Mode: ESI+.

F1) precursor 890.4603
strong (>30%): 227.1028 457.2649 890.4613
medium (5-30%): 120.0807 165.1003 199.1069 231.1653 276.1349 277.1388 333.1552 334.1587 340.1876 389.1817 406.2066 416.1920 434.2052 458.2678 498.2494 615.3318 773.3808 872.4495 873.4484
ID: C41H64N9O13+; most likely C41H63N9O13 as [M+H]+. No structure assigned. tR 256 s.
Assigned peaks: 120.0807 C8H10N+; 276.1349 C14H18N3O3+; 872.4495 C41H62N9O12+ loss of H2O; 890.4613 C41H64N9O13+ (precursor)

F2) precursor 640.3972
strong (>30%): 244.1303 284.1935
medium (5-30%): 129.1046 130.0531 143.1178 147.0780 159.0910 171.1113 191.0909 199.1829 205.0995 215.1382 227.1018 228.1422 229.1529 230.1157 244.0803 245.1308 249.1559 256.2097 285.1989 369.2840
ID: C30H54N7O8+; most likely C30H53N7O8 as [M+H]+. No structure assigned. A better scan would help confirm this. tR 262 s.
Assigned peaks: 143.1178 C7H15N2O+; 147.0780 C5H11N2O3+; 159.0910 C10H11N2+; 191.0909 C8H15O5+; 215.1382 C10H19N2O3+; 227.1018 C10H15N2O4+; 249.1559 C9H21N4O4+; 284.1935 C9H26N5O5+

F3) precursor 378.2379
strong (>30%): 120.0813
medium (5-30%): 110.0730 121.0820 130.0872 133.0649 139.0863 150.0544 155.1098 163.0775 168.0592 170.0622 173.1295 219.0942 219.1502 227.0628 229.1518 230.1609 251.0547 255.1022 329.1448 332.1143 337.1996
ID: Tentative composition C20H32N3O4+. tR 263 s.
Assigned peaks: 120.0813 C8H10N+; 130.0872 C6H12NO2+; 133.0649 C9H9O+; 139.0863 C7H11N2O+; 150.0544 C8H8NO2+; 173.1295 C8H17N2O2+; 219.1502 C13H19N2O+ loss of C7H13NO3
Candidates for C20H31N3O4 [M+H]+, with the chance of each: Phe-Val-Leu, CC(C)CC(NC(=O)C(NC(=O)C(N)Cc1ccccc1)C(C)C)C(=O)O (0.05); Phe-Val-Ile, CCC(C)C(NC(=O)C(NC(=O)C(N)Cc1ccccc1)C(C)C)C(=O)O (0.04); Leu-Phe-Val, CC(C)CC(N)C(=O)NC(Cc1ccccc1)C(=O)NC(C(=O)O)C(C)C (0.03); none of these (0.88)

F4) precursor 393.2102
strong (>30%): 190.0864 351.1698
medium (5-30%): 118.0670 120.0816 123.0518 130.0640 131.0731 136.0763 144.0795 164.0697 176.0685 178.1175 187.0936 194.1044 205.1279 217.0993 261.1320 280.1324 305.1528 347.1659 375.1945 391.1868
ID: Low-mass fragments fit 120.0816 C8H10N+. tR 264 s.

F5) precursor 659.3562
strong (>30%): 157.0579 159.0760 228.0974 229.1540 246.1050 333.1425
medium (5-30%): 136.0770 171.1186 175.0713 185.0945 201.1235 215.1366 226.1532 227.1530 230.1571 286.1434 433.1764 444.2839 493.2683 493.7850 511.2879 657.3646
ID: Low-mass fragments fit 136.0770 C8H10NO+. tR 266 s.

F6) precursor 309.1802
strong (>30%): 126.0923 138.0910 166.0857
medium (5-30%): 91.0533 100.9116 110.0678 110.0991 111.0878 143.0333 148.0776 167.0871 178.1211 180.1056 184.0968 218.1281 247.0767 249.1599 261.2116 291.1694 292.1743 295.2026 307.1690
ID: Tentative composition C16H25N2O4+. tR 267 s.
Assigned peaks: 91.0533 C7H7+; 126.0923 C7H12NO+ loss of C9H13NO3; 138.0910 C8H12NO+ loss of C8H13NO3; 143.0333 C6H7O4+ loss of C10H18N2; 166.0857 C9H12NO2+ loss of C7H13NO2; 184.0968 C9H14NO3+ loss of C7H11NO; 249.1599 C14H21N2O2+ loss of C2H4O2; 291.1694 C16H23N2O3+ loss of H2O

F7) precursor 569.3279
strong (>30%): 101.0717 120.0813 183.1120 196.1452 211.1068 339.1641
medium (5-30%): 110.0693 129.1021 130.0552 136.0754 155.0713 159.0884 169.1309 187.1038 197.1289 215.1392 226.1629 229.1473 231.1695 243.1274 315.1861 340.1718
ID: Low-mass fragments fit 120.0813 C8H10N+, 101.0717 C4H9N2O+. tR 268 s.

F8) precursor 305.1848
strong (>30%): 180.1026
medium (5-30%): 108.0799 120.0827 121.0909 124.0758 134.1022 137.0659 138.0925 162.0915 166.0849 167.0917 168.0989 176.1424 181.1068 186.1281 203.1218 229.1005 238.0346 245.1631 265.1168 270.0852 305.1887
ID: C17H25N2O3+; most likely C17H24N2O3 as [M+H]+. No structure assigned. A better scan would help confirm this. tR 272 s.
Assigned peaks: 108.0799 C7H10N+ loss of C10H15NO3; 124.0758 C7H10NO+ loss of C10H15NO2; 138.0925 C8H12NO+ loss of C9H13NO2; 162.0915 C10H12NO+ loss of C7H13NO2; 166.0849 C9H12NO2+ loss of C8H13NO; 176.1424 C12H18N+ loss of C5H7NO3; 180.1026 C10H14NO2+ loss of C7H11NO; 186.1281 C13H16N+ loss of C4H9NO3; 245.1631 C15H21N2O+ loss of C2H4O2; 305.1887 C17H25N2O3+ (precursor)

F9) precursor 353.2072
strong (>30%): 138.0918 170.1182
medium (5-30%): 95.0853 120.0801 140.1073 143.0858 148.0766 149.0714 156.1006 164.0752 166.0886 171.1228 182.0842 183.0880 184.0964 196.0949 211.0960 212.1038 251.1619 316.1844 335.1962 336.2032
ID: Tentative composition C18H29N2O5+. A better scan would help confirm this. tR 273 s.
Assigned peaks: 95.0853 C7H11+; 120.0801 C8H10N+; 138.0918 C8H12NO+; 140.1073 C8H14NO+; 143.0858 C11H11+; 148.0766 C9H10NO+; 149.0714 C8H9N2O+; 156.1006 C8H14NO2+ loss of C10H15NO3; 170.1182 C9H16NO2+ loss of C9H13NO3; 184.0964 C9H14NO3+ loss of C9H15NO2; 211.0960 C11H15O4+ loss of C7H14N2O; 251.1619 C10H23N2O5+ loss of C8H6; 335.1962 C18H27N2O4+ loss of H2O

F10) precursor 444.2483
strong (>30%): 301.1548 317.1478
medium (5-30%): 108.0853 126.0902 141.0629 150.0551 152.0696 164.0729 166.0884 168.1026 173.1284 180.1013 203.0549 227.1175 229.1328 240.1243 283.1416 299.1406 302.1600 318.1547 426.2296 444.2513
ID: Tentative composition C24H34N3O5+. tR 278 s.
Assigned peaks: 126.0902 C7H12NO+; 150.0551 C8H8NO2+; 152.0696 C8H10NO2+; 168.1026 C9H14NO2+; 173.1284 C8H17N2O2+; 180.1013 C10H14NO2+; 227.1175 C14H15N2O+; 229.1328 C14H17N2O+; 240.1243 C12H18NO4+; 299.1406 C17H19N2O3+ loss of C7H15NO2; 301.1548 C17H21N2O3+ loss of C7H13NO2; 317.1478 C17H21N2O4+ loss of C7H13NO; 444.2513 C24H34N3O5+ (precursor)

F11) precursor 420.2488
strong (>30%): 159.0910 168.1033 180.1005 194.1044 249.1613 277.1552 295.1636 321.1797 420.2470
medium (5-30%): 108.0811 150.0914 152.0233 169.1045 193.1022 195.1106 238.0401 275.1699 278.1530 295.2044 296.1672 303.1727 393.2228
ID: Tentative composition C22H34N3O5+. tR 285 s.
Assigned peaks: 108.0811 C7H10N+; 150.0914 C9H12NO+; 159.0910 C10H11N2+; 168.1033 C9H14NO2+; 180.1005 C10H14NO2+; 193.1022 C15H13+; 249.1613 C14H21N2O2+ loss of C8H13NO3; 277.1552 C15H21N2O3+ loss of C7H13NO2; 278.1530 C19H20NO+ loss of C3H14N2O4; 295.1636 C15H23N2O4+ loss of C7H11NO; 321.1797 C17H25N2O4+ loss of C5H9NO; 420.2470 C22H34N3O5+ (precursor)

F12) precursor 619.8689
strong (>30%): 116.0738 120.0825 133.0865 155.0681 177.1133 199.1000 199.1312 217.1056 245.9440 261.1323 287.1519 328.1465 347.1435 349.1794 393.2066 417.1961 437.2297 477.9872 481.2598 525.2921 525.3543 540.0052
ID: Reads as inorganic or metal-containing ion. A better scan would help confirm this. tR 293 s.

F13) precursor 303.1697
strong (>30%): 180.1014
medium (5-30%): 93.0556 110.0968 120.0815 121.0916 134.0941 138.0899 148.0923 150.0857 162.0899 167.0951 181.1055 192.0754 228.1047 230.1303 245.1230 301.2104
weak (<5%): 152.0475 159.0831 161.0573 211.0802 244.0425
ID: C17H23N2O3+; most likely C17H22N2O3 as [M+H]+. No structure assigned. A better scan would help confirm this. tR 306 s.
Assigned peaks: 93.0556 C3H9O3+; 110.0968 C7H12N+ loss of C10H11NO3; 120.0815 C8H10N+ loss of C9H13NO3; 180.1014 C10H14NO2+ loss of C7H9NO

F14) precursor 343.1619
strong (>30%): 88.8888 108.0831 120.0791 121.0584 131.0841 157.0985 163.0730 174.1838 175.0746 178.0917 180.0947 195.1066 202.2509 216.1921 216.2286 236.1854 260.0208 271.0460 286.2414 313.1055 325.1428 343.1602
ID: Ion formula C17H24N2NaO4+; adduct and structure open. This ion alone may not settle the call. Much of the strong signal is not assigned to this ion. tR 306 s.

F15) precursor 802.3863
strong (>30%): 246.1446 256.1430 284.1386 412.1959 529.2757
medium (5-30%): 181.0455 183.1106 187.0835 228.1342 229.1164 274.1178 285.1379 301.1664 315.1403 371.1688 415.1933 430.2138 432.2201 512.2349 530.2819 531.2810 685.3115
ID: C40H52N9O9+; most likely C40H51N9O9 as [M+H]+. No structure assigned. Class: Carboxylic acids and derivatives. tR 320 s.
Assigned peaks: 187.0835 C6H11N4O3+; 228.1342 C10H18N3O3+; 285.1379 C20H17N2+
Candidates for C40H51N9O9 [M+H]+, with the chance of each: CC(C)C(NC(=O)C(CCC(N)=O)NC(=O)C(Cc1c[nH]c2ccccc12)NC(=O)C1CCCN1C(=O)C(Cc1c[nH]c2ccccc12)NC(=O)C(N)CO)C(=O)O (in silico) (0.18); none of these (0.82)

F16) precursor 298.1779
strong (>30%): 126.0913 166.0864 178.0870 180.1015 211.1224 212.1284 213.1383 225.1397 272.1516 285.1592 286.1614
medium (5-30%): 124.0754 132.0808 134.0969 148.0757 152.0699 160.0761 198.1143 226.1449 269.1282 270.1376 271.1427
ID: Low-mass fragments fit 134.0969 C9H12N+, 132.0808 C9H10N+. tR 325 s.

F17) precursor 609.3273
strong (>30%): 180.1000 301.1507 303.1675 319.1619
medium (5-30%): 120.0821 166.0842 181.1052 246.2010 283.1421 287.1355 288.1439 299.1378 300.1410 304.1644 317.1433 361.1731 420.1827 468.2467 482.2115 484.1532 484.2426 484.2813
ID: Tentative composition C33H45N4O7+. Class: Tetrapyrroles and derivatives. tR 355 s.
Assigned peaks: 120.0821 C8H10N+; 287.1355 C11H19N4O5+; 288.1439 C13H22NO6+; 300.1410 C21H18NO+; 301.1507 C12H21N4O5+; 303.1675 C12H23N4O5+; 304.1644 C16H22N3O3+; 317.1433 C12H21N4O6+; 319.1619 C12H23N4O6+; 420.1827 C25H26NO5+ loss of C8H19N3O2; 468.2467 C26H34N3O5+ loss of C7H11NO2; 484.2426 C26H34N3O6+ loss of C7H11NO
Candidates for C33H44N4O7 [M+H]+, with the chance of each: CC=C1C(=O)NC(Cc2[nH]c(Cc3[nH]c(C=C4C(CC)C(C)C5(O)ON45)c(C)c3CCC(=O)O)c(CCC(=O)O)c2C)C1C (0.07); CC=C1C(=O)NC(Cc2[nH]c(Cc3[nH]c(C=C4NC5(OO5)C(C)C4CC)c(C)c3CCC(=O)O)c(CCC(=O)O)c2C)C1C (0.05); none of these (0.88)

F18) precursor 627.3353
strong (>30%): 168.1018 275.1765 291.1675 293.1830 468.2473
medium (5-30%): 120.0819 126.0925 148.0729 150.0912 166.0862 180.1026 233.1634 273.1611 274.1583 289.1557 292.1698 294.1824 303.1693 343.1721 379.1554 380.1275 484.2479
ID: C33H47N4O8+; most likely C33H46N4O8 as [M+H]+. No structure assigned. Class: Tetrapyrroles and derivatives. A better scan would help confirm this. tR 357 s.
Assigned peaks: 120.0819 C8H10N+; 126.0925 C7H12NO+; 150.0912 C9H12NO+; 166.0862 C9H12NO2+; 168.1018 C9H14NO2+; 180.1026 C10H14NO2+; 233.1634 C14H21N2O+; 273.1611 C16H21N2O2+; 274.1583 C20H20N+; 275.1765 C16H23N2O2+; 289.1557 C16H21N2O3+; 291.1675 C11H23N4O5+; 293.1830 C11H25N4O5+; 294.1824 C15H24N3O3+; 343.1721 C24H23O2+; 379.1554 C23H23O5+; 380.1275 C20H18N3O5+

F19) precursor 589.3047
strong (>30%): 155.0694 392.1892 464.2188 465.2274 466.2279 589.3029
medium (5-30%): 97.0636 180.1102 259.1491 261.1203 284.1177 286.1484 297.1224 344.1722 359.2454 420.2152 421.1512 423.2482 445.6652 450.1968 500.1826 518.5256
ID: C33H41N4O6+; most likely C33H40N4O6 as [M+H]+. No structure assigned. Class: Tetrapyrroles and derivatives. A better scan would help confirm this. tR 360 s.
Assigned peaks: 155.0694 C8H11O3+; 259.1491 C20H19+; 261.1203 C9H17N4O5+; 284.1177 C19H14N3+; 297.1224 C17H17N2O3+; 421.1512 C22H21N4O5+ loss of C11H20O; 423.2482 C22H35N2O6+ loss of C11H6N2; 465.2274 C28H33O6+ loss of C5H8N4; 589.3029 C33H41N4O6+ (precursor)

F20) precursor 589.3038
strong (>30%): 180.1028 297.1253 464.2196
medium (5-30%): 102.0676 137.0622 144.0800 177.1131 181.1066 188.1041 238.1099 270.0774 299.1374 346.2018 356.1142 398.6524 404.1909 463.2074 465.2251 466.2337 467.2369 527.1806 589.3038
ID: C33H41N4O6+; most likely C33H40N4O6 as [M+H]+. No structure assigned. Class: Tetrapyrroles and derivatives. A better scan would help confirm this. tR 380 s.
Assigned peaks: 144.0800 C10H10N+; 180.1028 C10H14NO2+; 181.1066 C7H17O5+; 188.1041 C7H14N3O3+; 270.0774 C15H12NO4+; 346.2018 C20H28NO4+; 356.1142 C19H18NO6+; 466.2337 C26H32N3O5+ loss of C7H9NO; 467.2369 C30H31N2O3+ loss of C3H10N2O3; 589.3038 C33H41N4O6+ (precursor)
Candidates for C33H40N4O6 [M+H]+, with the chance of each: CCC1=C(C)C(C=c2[nH]c(=Cc3[nH]c(CC4NC(=O)C(C)=C4CC)c(C)c3CCC(=O)O)c(CCC(=O)O)c2C)=NC1=O (0.38); none of these (0.62)

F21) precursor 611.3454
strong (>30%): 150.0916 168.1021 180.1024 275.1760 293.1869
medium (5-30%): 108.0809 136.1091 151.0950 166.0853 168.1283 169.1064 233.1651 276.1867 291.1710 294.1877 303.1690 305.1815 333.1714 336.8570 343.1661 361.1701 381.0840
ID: C33H47N4O7+; most likely C33H46N4O7 as [M+H]+. No structure assigned. tR 385 s.
Assigned peaks: 108.0809 C7H10N+; 136.1091 C4H14N3O2+; 150.0916 C9H12NO+; 168.1021 C9H14NO2+; 180.1024 C10H14NO2+; 233.1651 C14H21N2O+; 275.1760 C16H23N2O2+; 291.1710 C16H23N2O3+; 293.1869 C16H25N2O3+; 305.1815 C12H25N4O5+; 343.1661 C19H23N2O4+; 361.1701 C14H25N4O7+

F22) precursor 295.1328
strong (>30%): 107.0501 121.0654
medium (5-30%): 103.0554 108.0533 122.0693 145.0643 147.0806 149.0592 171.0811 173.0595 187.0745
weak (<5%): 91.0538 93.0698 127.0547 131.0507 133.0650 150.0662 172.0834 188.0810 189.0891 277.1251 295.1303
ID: C19H19O3+; most likely C19H18O3 as [M+H]+. No structure assigned. tR 406 s.
Assigned peaks: 103.0554 C8H7+ loss of C11H12O3; 107.0501 C7H7O+ loss of C12H12O2; 121.0654 C8H9O+ loss of C11H10O2; 131.0507 C9H7O+ loss of C10H12O2; 145.0643 C10H9O+ loss of C9H10O2; 147.0806 C10H11O+ loss of C9H8O2; 149.0592 C9H9O2+ loss of C10H10O; 171.0811 C12H11O+ loss of C7H8O2; 173.0595 C11H9O2+ loss of C8H10O; 187.0745 C12H11O2+ loss of C7H8O; 295.1303 C19H19O3+ (precursor)

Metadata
Sample origin: Homo sapiens
Instrument: maXis
Study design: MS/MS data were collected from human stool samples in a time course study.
Material: stool
Method: maXis instrument, MS/MS
Study: Human Stool Study from Human Stool
